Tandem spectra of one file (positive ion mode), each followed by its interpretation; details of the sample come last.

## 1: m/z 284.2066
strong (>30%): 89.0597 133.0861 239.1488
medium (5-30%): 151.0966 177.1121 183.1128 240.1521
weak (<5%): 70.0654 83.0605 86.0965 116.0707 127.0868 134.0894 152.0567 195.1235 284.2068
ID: [M+NH4]+ of C12H26O6; best candidate, uncertain: 3,6,9,12,15-Pentaoxaheptadecan-1-ol, CCOCCOCCOCCOCCOCCO. Class: Organooxygen compounds. tR 1.0 min.
Peak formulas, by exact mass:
  89.0597: C4H9O2+
  133.0861: C6H13O3+
  151.0966: C6H15O4+
  239.1488: C10H23O6+ loss of C2H7N
  284.2068: precursor
Ranked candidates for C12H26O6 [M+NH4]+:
  3,6,9,12,15-Pentaoxaheptadecan-1-ol, CCOCCOCCOCCOCCOCCO: 53%
  none of these: 47%

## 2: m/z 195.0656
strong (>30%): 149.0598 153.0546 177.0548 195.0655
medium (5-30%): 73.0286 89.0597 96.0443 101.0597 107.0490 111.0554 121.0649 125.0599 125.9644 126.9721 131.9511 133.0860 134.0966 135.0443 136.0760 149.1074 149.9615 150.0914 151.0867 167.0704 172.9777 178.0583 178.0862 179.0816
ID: Neutral losses: H2O to 177.0548, C2H2O to 153.0546, CH2O2 to 149.0598, C2H4O2 to 135.0443. Small ions: 153.0546 C8H9O3+, 133.0860 C6H13O3+, 125.0599 C7H9O2+, 121.0649 C8H9O+, 107.0490 C7H7O+, 101.0597 C5H9O2+, 89.0597 C4H9O2+, 73.0286 C3H5O2+. Often a marker: 89.0597 (polyethylene glycol unit); isomers are possible. tR 1.0 min.

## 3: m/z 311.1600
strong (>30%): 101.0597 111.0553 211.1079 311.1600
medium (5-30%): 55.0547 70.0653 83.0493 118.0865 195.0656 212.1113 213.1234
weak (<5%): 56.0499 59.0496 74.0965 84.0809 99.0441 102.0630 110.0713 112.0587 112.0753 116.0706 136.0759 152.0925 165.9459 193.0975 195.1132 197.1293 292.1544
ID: Best ion formula, uncertain: C15H23N2O5+. A better scan would help confirm this. tR 1.0 min.
Peak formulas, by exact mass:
  55.0547: C4H7+
  70.0653: C4H8N+
  83.0493: C5H7O+
  101.0597: C5H9O2+
  111.0553: C5H7N2O+
  118.0865: C5H12NO2+
  136.0759: C8H10NO+
  193.0975: C10H13N2O2+
  195.0656: C10H11O4+
  211.1079: C10H15N2O3+
  213.1234: C10H17N2O3+ loss of C5H6O2
  311.1600: precursor

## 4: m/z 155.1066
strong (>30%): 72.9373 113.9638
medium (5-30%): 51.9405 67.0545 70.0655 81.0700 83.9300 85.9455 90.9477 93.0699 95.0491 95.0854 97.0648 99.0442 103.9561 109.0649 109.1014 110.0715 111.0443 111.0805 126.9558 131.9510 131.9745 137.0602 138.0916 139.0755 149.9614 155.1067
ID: Ion C9H15O2+, likely [M+H]+ of C9H14O2; structure open. tR 1.0 min.

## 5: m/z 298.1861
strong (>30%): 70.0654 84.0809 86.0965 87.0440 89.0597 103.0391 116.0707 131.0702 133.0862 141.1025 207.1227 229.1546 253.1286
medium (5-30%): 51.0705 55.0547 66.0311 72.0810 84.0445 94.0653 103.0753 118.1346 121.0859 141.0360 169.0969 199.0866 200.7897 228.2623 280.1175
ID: Composition C12H28NO7+; not identified further. A better scan would help confirm this. tR 1.0 min.
Peak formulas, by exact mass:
  55.0547: C4H7+
  87.0440: C4H7O2+
  89.0597: C4H9O2+
  103.0391: C4H7O3+
  103.0753: C5H11O2+
  121.0859: C5H13O3+
  131.0702: C6H11O3+
  133.0862: C6H13O3+
  207.1227: C9H19O5+ loss of C3H9NO2
  253.1286: C10H21O7+ loss of C2H7N

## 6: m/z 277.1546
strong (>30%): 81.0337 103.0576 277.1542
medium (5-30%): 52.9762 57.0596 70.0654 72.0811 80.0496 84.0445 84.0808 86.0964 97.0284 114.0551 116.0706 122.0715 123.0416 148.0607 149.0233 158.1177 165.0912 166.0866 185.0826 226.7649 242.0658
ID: Best ion formula, uncertain: C15H21N2O3+. tR 1.1 min.
Peak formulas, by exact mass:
  70.0654: C4H8N+
  72.0811: C4H10N+
  80.0496: C5H6N+
  81.0337: C5H5O+
  84.0445: C4H6NO+
  84.0808: C5H10N+
  86.0964: C5H12N+
  97.0284: C5H5O2+
  114.0551: C5H8NO2+
  116.0706: C5H10NO2+
  149.0233: C8H5O3+
  158.1177: C8H16NO2+
  165.0912: C10H13O2+
  166.0866: C9H12NO2+
  277.1542: precursor

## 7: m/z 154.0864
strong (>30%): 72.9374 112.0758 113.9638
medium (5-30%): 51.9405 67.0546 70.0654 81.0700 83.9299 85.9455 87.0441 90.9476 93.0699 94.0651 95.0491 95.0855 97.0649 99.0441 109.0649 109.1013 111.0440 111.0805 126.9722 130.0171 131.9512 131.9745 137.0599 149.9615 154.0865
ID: Best ion formula, uncertain: C8H12NO2+. tR 1.1 min.

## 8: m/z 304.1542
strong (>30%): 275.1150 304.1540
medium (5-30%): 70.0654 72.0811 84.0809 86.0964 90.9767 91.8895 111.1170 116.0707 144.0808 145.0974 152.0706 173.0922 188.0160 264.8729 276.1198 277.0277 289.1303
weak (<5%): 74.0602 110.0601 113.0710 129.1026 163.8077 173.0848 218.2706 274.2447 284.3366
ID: Best ion formula, uncertain: C17H22NO4+. tR 1.1 min.
Peak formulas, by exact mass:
  70.0654: C4H8N+
  72.0811: C4H10N+
  74.0602: C3H8NO+
  84.0809: C5H10N+
  86.0964: C5H12N+
  110.0601: C6H8NO+
  111.1170: C8H15+
  116.0707: C5H10NO2+
  144.0808: C10H10N+
  152.0706: C8H10NO2+
  275.1150: C15H17NO4+•
  304.1540: precursor

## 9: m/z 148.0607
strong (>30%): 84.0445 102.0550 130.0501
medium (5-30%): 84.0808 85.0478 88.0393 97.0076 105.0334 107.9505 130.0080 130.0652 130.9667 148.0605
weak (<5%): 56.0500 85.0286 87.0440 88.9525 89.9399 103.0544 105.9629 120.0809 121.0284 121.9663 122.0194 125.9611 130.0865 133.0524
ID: Likely glutamic acid, NC(CCC(=O)O)C(=O)O (C5H9NO4, [M+H]+). Class: Carboxylic acids and derivatives. tR 1.1 min.
Peak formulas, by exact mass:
  84.0445: C4H6NO+ loss of CH2O2 + H2O
  88.0393: C3H6NO2+ loss of C2H4O2
  102.0550: C4H8NO2+ loss of CH2O2
  130.0501: C5H8NO3+ loss of H2O
  148.0605: precursor
Ranked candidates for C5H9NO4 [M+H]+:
  glutamic acid, NC(CCC(=O)O)C(=O)O: 90%
  none of these: 10%

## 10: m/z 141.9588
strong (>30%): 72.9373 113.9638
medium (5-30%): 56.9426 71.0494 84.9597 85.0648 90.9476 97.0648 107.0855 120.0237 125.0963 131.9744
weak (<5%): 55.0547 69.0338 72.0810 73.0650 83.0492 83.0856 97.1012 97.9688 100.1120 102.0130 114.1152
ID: Likely inorganic or metal-containing ion. tR 1.1 min.

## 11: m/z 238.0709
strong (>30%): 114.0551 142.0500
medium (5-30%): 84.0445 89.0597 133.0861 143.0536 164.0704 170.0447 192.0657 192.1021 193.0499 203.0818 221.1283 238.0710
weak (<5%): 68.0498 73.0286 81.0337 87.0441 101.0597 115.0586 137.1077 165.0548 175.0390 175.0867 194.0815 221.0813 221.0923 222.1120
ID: [M+H]+ of C11H11NO5; best candidate, uncertain: O=C(CN1C(=O)CCC1C(=O)O)c1ccco1. Class: Carboxylic acids and derivatives. tR 1.1 min.
Peak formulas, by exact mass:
  68.0498: C4H6N+
  84.0445: C4H6NO+
  101.0597: C5H9O2+
  114.0551: C5H8NO2+
  142.0500: C6H8NO3+ loss of C5H4O2
  164.0704: C9H10NO2+ loss of C2H2O3
  170.0447: C7H8NO4+ loss of C4H4O
  192.0657: C10H10NO3+ loss of CH2O2
  193.0499: C10H9O4+ loss of CH3NO
  194.0815: C10H12NO3+ loss of CO2
  238.0710: precursor
Ranked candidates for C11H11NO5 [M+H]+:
  O=C(CN1C(=O)CCC1C(=O)O)c1ccco1: 66%
  none of these: 34%

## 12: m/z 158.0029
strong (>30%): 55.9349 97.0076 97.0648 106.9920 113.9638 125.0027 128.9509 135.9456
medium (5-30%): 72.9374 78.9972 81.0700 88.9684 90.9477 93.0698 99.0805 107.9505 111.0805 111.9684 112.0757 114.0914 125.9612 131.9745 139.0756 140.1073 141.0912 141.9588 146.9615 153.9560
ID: Likely iron adduct ion: FeC5H10O2+. tR 1.1 min.

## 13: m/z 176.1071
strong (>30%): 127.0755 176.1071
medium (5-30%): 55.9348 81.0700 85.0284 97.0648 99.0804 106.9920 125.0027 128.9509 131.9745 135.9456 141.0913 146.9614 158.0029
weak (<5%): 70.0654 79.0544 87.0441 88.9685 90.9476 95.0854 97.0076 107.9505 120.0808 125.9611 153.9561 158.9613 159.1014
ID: Small ions: 120.0808 C8H10N+, 97.0648 C6H9O+, 95.0854 C7H11+, 81.0700 C6H9+, 70.0654 C4H8N+. tR 1.1 min.

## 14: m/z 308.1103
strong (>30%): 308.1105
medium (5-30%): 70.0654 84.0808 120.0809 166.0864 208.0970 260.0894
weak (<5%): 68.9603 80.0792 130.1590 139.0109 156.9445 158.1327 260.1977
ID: Best ion formula, uncertain: C13H19NNaO6+. Another ion of the same compound would help confirm this. tR 1.2 min.
Peak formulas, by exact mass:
  70.0654: C4H8N+
  84.0808: C5H10N+
  120.0809: C8H10N+
  166.0864: C9H12NO2+
  208.0970: C11H14NO3+
  260.0894: C12H15NNaO4+ loss of CH4O2
  308.1105: precursor

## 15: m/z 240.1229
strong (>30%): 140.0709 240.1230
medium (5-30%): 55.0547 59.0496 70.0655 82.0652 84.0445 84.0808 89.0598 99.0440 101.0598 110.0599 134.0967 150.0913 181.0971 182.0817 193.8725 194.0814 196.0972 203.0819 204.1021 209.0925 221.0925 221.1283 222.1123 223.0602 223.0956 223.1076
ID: Ion C12H18NO4+, likely [M+H]+ of C12H17NO4; structure open. tR 1.2 min.
Peak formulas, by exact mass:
  55.0547: C4H7+
  59.0496: C3H7O+
  70.0655: C4H8N+
  82.0652: C5H8N+
  84.0445: C4H6NO+
  84.0808: C5H10N+
  89.0598: C4H9O2+
  99.0440: C5H7O2+
  101.0598: C5H9O2+
  110.0599: C6H8NO+
  134.0967: C9H12N+
  140.0709: C7H10NO2+
  150.0913: C9H12NO+ loss of C3H6O3
  182.0817: C9H12NO3+ loss of C3H6O
  194.0814: C10H12NO3+ loss of C2H6O
  196.0972: C10H14NO3+ loss of C2H4O
  204.1021: C12H14NO2+ loss of 2 H2O
  222.1123: C12H16NO3+ loss of H2O
  223.0956: C12H15O4+ loss of NH3
  240.1230: precursor

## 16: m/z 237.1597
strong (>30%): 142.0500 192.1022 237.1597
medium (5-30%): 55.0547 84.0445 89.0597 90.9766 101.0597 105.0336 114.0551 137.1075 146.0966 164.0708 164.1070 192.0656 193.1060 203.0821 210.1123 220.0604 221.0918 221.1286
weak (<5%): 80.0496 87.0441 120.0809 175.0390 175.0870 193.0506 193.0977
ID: Best ion formula, uncertain: C13H21N2O2+. A better scan would help confirm this. tR 1.2 min.
Peak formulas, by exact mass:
  55.0547: C4H7+
  80.0496: C5H6N+
  84.0445: C4H6NO+
  87.0441: C4H7O2+
  101.0597: C5H9O2+
  105.0336: C7H5O+
  114.0551: C5H8NO2+
  120.0809: C8H10N+
  137.1075: C8H13N2+
  146.0966: C10H12N+ loss of C3H9NO2
  164.0708: C9H10NO2+ loss of C4H11N
  164.1070: C10H14NO+ loss of C3H7NO
  175.0870: C10H11N2O+ loss of C3H10O
  192.1022: C11H14NO2+ loss of C2H7N
  193.0977: C10H13N2O2+ loss of C3H8
  221.1286: C12H17N2O2+ loss of CH4
  237.1597: precursor

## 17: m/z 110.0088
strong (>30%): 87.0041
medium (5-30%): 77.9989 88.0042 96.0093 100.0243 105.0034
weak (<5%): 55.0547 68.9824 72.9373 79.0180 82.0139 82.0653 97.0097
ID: Likely magnesium adduct ion: MgC3H4NO2+. tR 1.2 min.

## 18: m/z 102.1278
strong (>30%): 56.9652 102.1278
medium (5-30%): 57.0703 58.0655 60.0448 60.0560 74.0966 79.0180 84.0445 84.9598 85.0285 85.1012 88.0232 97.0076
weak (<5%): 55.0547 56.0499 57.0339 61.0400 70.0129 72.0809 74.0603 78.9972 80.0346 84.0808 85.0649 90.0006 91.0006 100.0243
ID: Ion C6H16N+, likely [M+H]+ of C6H15N; structure open. tR 1.2 min.

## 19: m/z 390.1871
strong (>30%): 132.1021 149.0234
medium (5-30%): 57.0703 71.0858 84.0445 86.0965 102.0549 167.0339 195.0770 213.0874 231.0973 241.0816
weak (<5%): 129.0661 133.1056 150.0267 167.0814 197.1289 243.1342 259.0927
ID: Tentatively Glu-Glu-Ile, CCC(C)C(NC(=O)C(CCC(=O)O)NC(=O)C(N)CCC(=O)O)C(=O)O or a related isomer (C16H27N3O8, [M+H]+). Class: Polypeptides. tR 1.2 min.
Peak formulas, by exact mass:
  57.0703: C4H9+
  71.0858: C5H11+
  84.0445: C4H6NO+
  86.0965: C5H12N+
  102.0549: C4H8NO2+
  132.1021: C6H14NO2+
  149.0234: C8H5O3+
  167.0339: C8H7O4+
  167.0814: C8H11N2O2+
  195.0770: C9H11N2O3+
  213.0874: C9H13N2O4+
  231.0973: C9H15N2O5+
  241.0816: C10H13N2O5+
Ranked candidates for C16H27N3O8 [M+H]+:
  Glu-Glu-Leu, CC(C)CC(NC(=O)C(CCC(=O)O)NC(=O)C(N)CCC(=O)O)C(=O)O: 30%
  Glu-Glu-Ile, CCC(C)C(NC(=O)C(CCC(=O)O)NC(=O)C(N)CCC(=O)O)C(=O)O: 13%
  none of these: 57%

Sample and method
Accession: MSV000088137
